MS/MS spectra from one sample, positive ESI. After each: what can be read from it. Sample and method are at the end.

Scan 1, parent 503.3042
89.060 100 "C4H9O2+"
103.039 71 "C4H7O3+"
87.044 59 "C4H7O2+"
133.086 55
73.029 24 "C3H5O2+"
177.112 20 "C8H17O4+"
59.050 17 "C3H7O+"
80.055 13
73.065 11 "C4H9O+"
102.068 10
Interpretation: [M+H]+ of C22H46O12; probably undecaethylene glycol, OCCOCCOCCOCCOCCOCCOCCOCCOCCOCCOCCO or a near isomer. Likely class: Organooxygen compounds. The spectrum may be mixed. Retention 9.8 min. CE 30.
Candidates for C22H46O12 [M+H]+, with the chance of each: 0.46 undecaethylene glycol, OCCOCCOCCOCCOCCOCCOCCOCCOCCOCCOCCO; 0.54 none of these

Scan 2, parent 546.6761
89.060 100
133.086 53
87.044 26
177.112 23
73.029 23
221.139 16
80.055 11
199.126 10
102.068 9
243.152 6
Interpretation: Reads as multiply charged ion. This ion alone may not settle the call. The spectrum may be mixed. Retention 9.8 min. CE 30.

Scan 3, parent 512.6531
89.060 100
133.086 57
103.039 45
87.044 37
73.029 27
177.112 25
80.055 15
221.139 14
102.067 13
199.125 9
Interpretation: By mass alone: 103.039 C4H7O3+, 89.060 C4H9O2+, 87.044 C4H7O2+, 73.029 C3H5O2+. Commonly read as 89.060 (polyethylene glycol unit), though other structures fit. Formula: undetermined. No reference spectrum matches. The spectrum may be mixed. Retention 9.8 min. CE 30.

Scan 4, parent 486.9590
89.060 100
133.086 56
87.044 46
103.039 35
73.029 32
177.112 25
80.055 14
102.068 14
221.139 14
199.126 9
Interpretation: By mass alone: 103.039 C4H7O3+, 89.060 C4H9O2+, 87.044 C4H7O2+, 73.029 C3H5O2+. Commonly read as 89.060 (polyethylene glycol unit), though other structures fit. Formula: undetermined. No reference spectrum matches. The spectrum may be mixed. Retention 9.7 min. CE 30.

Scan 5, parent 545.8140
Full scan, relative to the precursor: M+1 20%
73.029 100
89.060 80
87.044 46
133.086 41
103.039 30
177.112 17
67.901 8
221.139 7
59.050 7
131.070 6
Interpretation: By mass alone: 131.070 C6H11O3+, 103.039 C4H7O3+, 89.060 C4H9O2+, 87.044 C4H7O2+, 73.029 C3H5O2+, 59.050 C3H7O+. Commonly read as 89.060 (polyethylene glycol unit), though other structures fit. Formula: undetermined. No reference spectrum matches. Retention 9.7 min. CE 30.

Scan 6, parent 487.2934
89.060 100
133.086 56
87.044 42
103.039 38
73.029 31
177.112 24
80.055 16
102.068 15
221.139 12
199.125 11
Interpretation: By mass alone: 103.039 C4H7O3+, 89.060 C4H9O2+, 87.044 C4H7O2+, 73.029 C3H5O2+. Commonly read as 89.060 (polyethylene glycol unit), though other structures fit. Formula: undetermined. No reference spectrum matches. The spectrum may be mixed. Retention 9.7 min. CE 30.

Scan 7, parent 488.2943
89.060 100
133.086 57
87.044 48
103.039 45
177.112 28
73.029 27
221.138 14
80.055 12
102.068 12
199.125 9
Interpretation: By mass alone: 103.039 C4H7O3+, 89.060 C4H9O2+, 87.044 C4H7O2+, 73.029 C3H5O2+. Commonly read as 89.060 (polyethylene glycol unit), though other structures fit. Formula: undetermined. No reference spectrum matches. The spectrum may be mixed. Retention 9.7 min. CE 30.

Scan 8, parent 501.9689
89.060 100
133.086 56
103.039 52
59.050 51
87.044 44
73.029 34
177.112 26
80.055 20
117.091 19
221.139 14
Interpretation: By mass alone: 117.091 C6H13O2+, 103.039 C4H7O3+, 89.060 C4H9O2+, 87.044 C4H7O2+, 73.029 C3H5O2+, 59.050 C3H7O+. Commonly read as 89.060 (polyethylene glycol unit), though other structures fit. Formula: undetermined. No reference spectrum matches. The spectrum may be mixed. Retention 9.8 min. CE 30.

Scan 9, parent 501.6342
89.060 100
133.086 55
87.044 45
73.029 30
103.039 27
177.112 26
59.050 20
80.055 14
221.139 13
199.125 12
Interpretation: By mass alone: 103.039 C4H7O3+, 89.060 C4H9O2+, 87.044 C4H7O2+, 73.029 C3H5O2+, 59.050 C3H7O+. Commonly read as 89.060 (polyethylene glycol unit), though other structures fit. Formula: undetermined. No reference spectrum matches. The spectrum may be mixed. Retention 9.7 min. CE 30.

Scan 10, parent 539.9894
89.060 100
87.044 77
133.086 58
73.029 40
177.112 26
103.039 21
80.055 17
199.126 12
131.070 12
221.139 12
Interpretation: By mass alone: 131.070 C6H11O3+, 103.039 C4H7O3+, 89.060 C4H9O2+, 87.044 C4H7O2+, 73.029 C3H5O2+. Commonly read as 89.060 (polyethylene glycol unit), though other structures fit. Formula: undetermined. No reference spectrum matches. The spectrum may be mixed. Retention 9.9 min. CE 30.

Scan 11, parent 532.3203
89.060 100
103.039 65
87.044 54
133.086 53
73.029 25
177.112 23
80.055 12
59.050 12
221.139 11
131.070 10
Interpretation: By mass alone: 131.070 C6H11O3+, 103.039 C4H7O3+, 89.060 C4H9O2+, 87.044 C4H7O2+, 73.029 C3H5O2+, 59.050 C3H7O+. Commonly read as 89.060 (polyethylene glycol unit), though other structures fit. Formula: undetermined. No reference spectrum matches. The spectrum may be mixed. Retention 9.9 min. CE 30.

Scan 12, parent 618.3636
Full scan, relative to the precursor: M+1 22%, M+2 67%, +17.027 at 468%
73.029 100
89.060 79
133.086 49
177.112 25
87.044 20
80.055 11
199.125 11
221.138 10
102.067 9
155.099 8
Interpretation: By mass alone: 89.060 C4H9O2+, 87.044 C4H7O2+, 73.029 C3H5O2+. Commonly read as 89.060 (polyethylene glycol unit), though other structures fit. Tentative formulas, best first: C34H52NO9+, score 0.46; C27H57NO12P+, score 0.14. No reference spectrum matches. Retention 9.9 min. CE 30.

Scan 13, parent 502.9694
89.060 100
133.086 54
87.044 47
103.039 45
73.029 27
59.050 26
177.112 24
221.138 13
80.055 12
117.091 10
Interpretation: By mass alone: 117.091 C6H13O2+, 103.039 C4H7O3+, 89.060 C4H9O2+, 87.044 C4H7O2+, 73.029 C3H5O2+, 59.050 C3H7O+. Commonly read as 89.060 (polyethylene glycol unit), though other structures fit. Formula: undetermined. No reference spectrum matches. The spectrum may be mixed. Retention 9.7 min. CE 30.

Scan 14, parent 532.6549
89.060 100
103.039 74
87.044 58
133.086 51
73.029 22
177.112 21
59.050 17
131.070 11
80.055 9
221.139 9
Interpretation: By mass alone: 131.070 C6H11O3+, 103.039 C4H7O3+, 89.060 C4H9O2+, 87.044 C4H7O2+, 73.029 C3H5O2+, 59.050 C3H7O+. Commonly read as 89.060 (polyethylene glycol unit), though other structures fit. Formula: undetermined. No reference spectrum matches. The spectrum may be mixed. Retention 9.9 min. CE 30.

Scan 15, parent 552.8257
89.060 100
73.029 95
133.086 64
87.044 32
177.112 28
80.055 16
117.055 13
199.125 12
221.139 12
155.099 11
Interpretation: By mass alone: 117.055 C5H9O3+, 89.060 C4H9O2+, 87.044 C4H7O2+, 73.029 C3H5O2+. Commonly read as 89.060 (polyethylene glycol unit), though other structures fit. Formula: undetermined. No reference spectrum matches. The spectrum may be mixed. Retention 9.7 min. CE 30.

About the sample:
Mass spectrometer: Thermo Scientific Q Exactive Plus
Repository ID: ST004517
